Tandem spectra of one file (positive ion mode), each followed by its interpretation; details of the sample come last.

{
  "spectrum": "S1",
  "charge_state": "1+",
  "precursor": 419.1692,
  "msms": [[109.065,5,"C7H9O+"],[309.149,5,"C20H21O3+"],[327.159,8,"C20H23O4+ (C2H4O4 lost)"],[337.144,6,"C21H21O4+ (CH6O4 lost)"],[355.155,9,"C21H23O5+ (CH2O2 + H2O lost)"],[357.169,6,"C21H25O5+ (CH2O3 lost)"],[373.164,8,"C21H25O6+ (CH2O2 lost)"],[401.121,10],[401.163,15],[419.170,100,"precursor"]]
}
Ion formula C22H27O8+; adduct and structure open. This scan alone may not settle the call. Estimated probability 0.96. RT = 5.2 min

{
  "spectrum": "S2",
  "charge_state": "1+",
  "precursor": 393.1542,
  "msms": [[283.133,17,"C18H19O3+"],[287.128,10,"C17H19O4+"],[301.144,16,"C18H21O4+ (C2H4O4 lost)"],[311.128,12,"C19H19O4+ (CH6O4 lost)"],[329.139,24,"C19H21O5+ (CH2O2 + H2O lost)"],[347.149,23,"C19H23O6+ (CH2O2 lost)"],[357.134,13,"C20H21O6+ (2 H2O lost)"],[375.140,24],[375.181,10],[393.153,100,"precursor"]]
}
Ion formula C20H25O8+; adduct and structure open. Estimated probability 1.00. RT = 5.2 min

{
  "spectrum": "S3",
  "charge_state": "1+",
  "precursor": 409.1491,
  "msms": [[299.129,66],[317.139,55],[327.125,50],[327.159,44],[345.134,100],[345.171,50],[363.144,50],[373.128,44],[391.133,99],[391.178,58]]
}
Neutral losses: 2 H2O to 373.128, CH2O2 to 363.144, CH2O2 + H2O to 345.134. RT = 5.2 min

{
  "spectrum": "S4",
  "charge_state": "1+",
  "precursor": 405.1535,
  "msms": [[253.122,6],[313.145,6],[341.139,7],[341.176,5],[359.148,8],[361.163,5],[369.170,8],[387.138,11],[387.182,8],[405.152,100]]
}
Probably not a sample metabolite as such: calcium adduct ion, CaC15H29N2O8+. Estimated probability 0.69. RT = 5.3 min

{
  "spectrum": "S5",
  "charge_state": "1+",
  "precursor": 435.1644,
  "msms": [[241.124,7],[297.149,7,"C19H21O3+"],[325.143,11,"C20H21O4+"],[343.154,7,"C20H23O5+ (C2H4O4 lost)"],[353.140,7,"C21H21O5+ (CH6O4 lost)"],[371.150,12,"C21H23O6+ (CH2O2 + H2O lost)"],[389.161,10,"C21H25O7+ (CH2O2 lost)"],[399.145,11,"C22H23O7+ (2 H2O lost)"],[417.151,24],[435.166,100,"precursor"]]
}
Tentative composition C22H27O9+. Estimated probability 0.80. RT = 5.2 min

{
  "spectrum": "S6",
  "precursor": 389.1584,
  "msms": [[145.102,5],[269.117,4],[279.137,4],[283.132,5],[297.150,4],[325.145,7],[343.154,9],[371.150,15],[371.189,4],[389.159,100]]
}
Tentative composition C19H26NaO7+. This ion alone may not settle the call. RT = 5.2 min

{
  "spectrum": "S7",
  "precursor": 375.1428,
  "msms": [[227.107,3,"C15H15O2+"],[283.133,5,"C18H19O3+ (C2H4O4 lost)"],[301.144,4,"C18H21O4+ (C2H2O3 lost)"],[311.128,6,"C19H19O4+ (CH2O2 + H2O lost)"],[311.164,4],[329.139,7,"C19H21O5+ (CH2O2 lost)"],[340.146,4],[357.133,10,"C20H21O6+ (H2O lost)"],[357.171,5],[375.142,100,"precursor"]]
}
Tentative composition C20H23O7+. This scan alone may not settle the call. Estimated probability 0.65. RT = 5.2 min

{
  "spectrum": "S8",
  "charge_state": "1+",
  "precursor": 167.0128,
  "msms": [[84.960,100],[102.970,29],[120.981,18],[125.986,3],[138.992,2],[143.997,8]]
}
Reads as inorganic or metal-containing ion. Estimated probability 0.80. RT = 5.2 min

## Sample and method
Source given for the study: environmental samples
Instrument: Q Exactive
Preparation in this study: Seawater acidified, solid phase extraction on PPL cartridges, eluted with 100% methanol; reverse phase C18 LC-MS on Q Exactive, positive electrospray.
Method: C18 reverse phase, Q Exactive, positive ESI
Extract: solid phase extraction (PPL), methanol
Material: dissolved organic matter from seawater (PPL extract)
Study: Lab ETNP 2017 and 2018
Accession: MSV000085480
